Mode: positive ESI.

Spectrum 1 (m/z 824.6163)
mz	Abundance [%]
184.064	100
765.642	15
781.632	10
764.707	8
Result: Ion formula probably C47H87NO8P+. RT 1293 s.

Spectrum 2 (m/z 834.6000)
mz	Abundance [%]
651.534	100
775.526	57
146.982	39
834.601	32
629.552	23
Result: Ion formula probably C46H86NNaO8P+. Likely class: Glycerophospholipids. RT 1288 s.
Peak formulas, by exact mass: 146.982 = C2H5NaO4P+; 629.552 = C41H73O4+; 775.526 = C43H77NaO8P+; 834.601 = precursor

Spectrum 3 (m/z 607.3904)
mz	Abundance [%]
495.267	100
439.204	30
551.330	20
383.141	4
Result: C38H56O4P+; most likely C38H55O4P as [M+H]+. No structure assigned. Likely class: Organic phosphoric acids and derivatives. RT 1271 s.
Candidates for C38H55O4P [M+H]+, with the chance of each: CC(C)(C)c1ccc(OP(=O)(Oc2ccc(C(C)(C)C)cc2C(C)(C)C)Oc2ccc(C(C)(C)C)cc2C(C)(C)C)cc1 (in silico), p=0.16; (2-tert-butylphenyl) bis(2,4-ditert-butylphenyl) phosphate, CC(C)(C)c1ccc(OP(=O)(Oc2ccccc2C(C)(C)C)Oc2ccc(C(C)(C)C)cc2C(C)(C)C)c(C(C)(C)C)c1, p=0.04; none of these, p=0.80
Peak formulas, by exact mass: 439.204 = C26H32O4P+; 495.267 = C30H40O4P+; 551.330 = C34H48O4P+

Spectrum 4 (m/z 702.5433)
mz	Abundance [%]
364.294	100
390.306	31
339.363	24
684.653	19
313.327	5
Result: Ion formula probably C39H77NO7P+. This scan alone may not settle the call. RT 1307 s.

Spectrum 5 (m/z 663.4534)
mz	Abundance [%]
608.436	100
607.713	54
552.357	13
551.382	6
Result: Likely Tris(2,4-di-tert-butylphenyl)phosphate, CC(C)(C)c1ccc(OP(=O)(Oc2ccc(C(C)(C)C)cc2C(C)(C)C)Oc2ccc(C(C)(C)C)cc2C(C)(C)C)c(C(C)(C)C)c1 (C42H63O4P, [M+H]+). Likely class: Organic phosphoric acids and derivatives. This scan alone may not settle the call. RT 1269 s.
Candidates for C42H63O4P [M+H]+, with the chance of each: Tris(2,4-di-tert-butylphenyl)phosphate, CC(C)(C)c1ccc(OP(=O)(Oc2ccc(C(C)(C)C)cc2C(C)(C)C)Oc2ccc(C(C)(C)C)cc2C(C)(C)C)c(C(C)(C)C)c1, p=0.77; none of these, p=0.23
Peak formulas, by exact mass: 608.436 = C39H61O3P+•

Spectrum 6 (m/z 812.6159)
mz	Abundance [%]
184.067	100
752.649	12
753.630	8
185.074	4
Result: Ion formula probably C46H87NO8P+. Some main peaks are unassigned, so the spectrum may be mixed. RT 1266 s.

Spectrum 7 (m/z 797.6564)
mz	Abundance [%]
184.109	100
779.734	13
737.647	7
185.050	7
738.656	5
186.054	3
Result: A weak lead: SM 41:3;O2, C46H89N2O6P, [M+H]+. This scan alone may not settle the call. RT 1292 s.
Peak formulas, by exact mass: 184.109 = C6H19NO3P+; 738.656 = C45H89NO4P+

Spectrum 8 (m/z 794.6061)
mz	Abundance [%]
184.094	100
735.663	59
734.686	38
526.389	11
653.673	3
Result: Ion formula probably C46H85NO7P+. RT 1297 s.

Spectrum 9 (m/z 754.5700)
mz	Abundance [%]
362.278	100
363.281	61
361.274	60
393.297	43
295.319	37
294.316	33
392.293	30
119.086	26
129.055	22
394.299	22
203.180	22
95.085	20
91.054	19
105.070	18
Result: Low-mass fragments fit 129.055 C6H9O3+, 119.086 C9H11+, 105.070 C8H9+, 95.085 C7H11+, 91.054 C7H7+. No formula scored well. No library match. RT 1313 s.

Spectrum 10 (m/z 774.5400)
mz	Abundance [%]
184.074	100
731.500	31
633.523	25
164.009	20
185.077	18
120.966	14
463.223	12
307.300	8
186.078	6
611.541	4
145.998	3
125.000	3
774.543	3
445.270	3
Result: Ion formula probably C43H78NNaO7P+. Likely class: Glycerophospholipids. This scan alone may not settle the call. RT 1315 s.
Peak formulas, by exact mass: 164.009 = C2H8NNaO4P+; 307.300 = C21H39O+; 463.223 = C23H37NaO6P+; 731.500 = C41H73NaO7P+; 774.543 = precursor

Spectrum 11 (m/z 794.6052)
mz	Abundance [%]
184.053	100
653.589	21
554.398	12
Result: Ion formula probably C46H85NO7P+. RT 1264 s.
Peak formulas, by exact mass: 554.398 = C31H57NO5P+; 653.589 = C44H77O3+

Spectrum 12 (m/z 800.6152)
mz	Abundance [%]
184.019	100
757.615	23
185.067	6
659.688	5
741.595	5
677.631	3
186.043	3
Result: Ion formula probably C45H87NO8P+. Some main peaks are unassigned, so the spectrum may be mixed. RT 1310 s.

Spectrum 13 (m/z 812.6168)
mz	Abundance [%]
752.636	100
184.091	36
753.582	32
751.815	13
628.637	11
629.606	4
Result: Likely the lipid PC 38:3 (C46H86NO8P, [M+H]+). This scan alone may not settle the call. RT 1317 s.
Peak formulas, by exact mass: 753.582 = C44H82O7P+

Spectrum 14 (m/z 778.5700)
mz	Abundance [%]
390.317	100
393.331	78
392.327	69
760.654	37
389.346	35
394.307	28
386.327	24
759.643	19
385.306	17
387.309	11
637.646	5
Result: Ion formula probably C45H81NO7P+. This scan alone may not settle the call. RT 1297 s.

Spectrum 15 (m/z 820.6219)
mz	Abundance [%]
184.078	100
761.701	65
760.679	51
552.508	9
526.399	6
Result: Ion formula probably C48H87NO7P+. Some main peaks are unassigned, so the spectrum may be mixed. RT 1295 s.

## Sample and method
Acquired on: LTQ Velos ETD
Study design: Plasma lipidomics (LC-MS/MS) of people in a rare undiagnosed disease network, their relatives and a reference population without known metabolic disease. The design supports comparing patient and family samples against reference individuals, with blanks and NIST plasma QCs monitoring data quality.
Method: LC-MS/MS lipidomics positive mode
Run type: pooled QC
Project: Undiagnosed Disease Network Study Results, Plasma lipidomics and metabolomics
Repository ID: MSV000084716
